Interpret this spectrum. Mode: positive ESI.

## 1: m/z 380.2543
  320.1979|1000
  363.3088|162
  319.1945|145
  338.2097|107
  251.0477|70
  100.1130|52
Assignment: Formula candidates: C18H39NO5P+ (47% of fragment height). Neutral losses: C3H6 to 338.2097. Fragments with one fitting formula: 100.1130 C6H14N+. Observed at 120 s.

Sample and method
Organism or sample type: Homo sapiens
Run details: material: cultured liver cells; method: positive mode QTOF; strain: Huh-7
Dataset: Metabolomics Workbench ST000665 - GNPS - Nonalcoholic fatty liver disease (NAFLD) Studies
